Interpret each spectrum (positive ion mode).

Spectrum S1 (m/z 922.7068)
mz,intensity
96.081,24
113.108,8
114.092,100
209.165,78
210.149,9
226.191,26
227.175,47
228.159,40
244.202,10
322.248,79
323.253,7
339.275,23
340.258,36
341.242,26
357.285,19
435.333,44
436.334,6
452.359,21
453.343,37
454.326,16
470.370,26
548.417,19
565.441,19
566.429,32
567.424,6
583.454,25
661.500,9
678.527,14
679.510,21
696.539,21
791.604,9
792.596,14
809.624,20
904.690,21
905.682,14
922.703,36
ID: Small ions: 114.092 C6H12NO+, 113.108 C6H13N2+, 96.081 C6H10N+. Observed at 2.1 min.

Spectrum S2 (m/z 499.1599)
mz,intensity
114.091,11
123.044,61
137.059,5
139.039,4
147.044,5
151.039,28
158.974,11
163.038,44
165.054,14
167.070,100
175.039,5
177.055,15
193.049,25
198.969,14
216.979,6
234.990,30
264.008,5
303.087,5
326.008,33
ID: Small ions: 123.044 C7H7O2+, 114.091 C6H12NO+. Observed at 2.2 min.

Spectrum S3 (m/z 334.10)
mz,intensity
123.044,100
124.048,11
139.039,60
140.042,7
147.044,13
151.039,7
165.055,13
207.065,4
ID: Tentative composition C17H17O7+. The selected precursor is its M+1 isotope peak. Observed at 2.3 min.

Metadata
Organism or sample type: Euphorbiaceae
Acquired on: Q-Exactive Plus
Preparation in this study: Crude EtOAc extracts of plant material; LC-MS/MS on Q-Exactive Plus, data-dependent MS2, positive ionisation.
Method: Q-Exactive Plus, ddMS2, positive mode
Setting: New Caledonia
Extract: ethyl acetate
Material: plant crude extract
Project: New Caledonian Euphorbiaceae part2
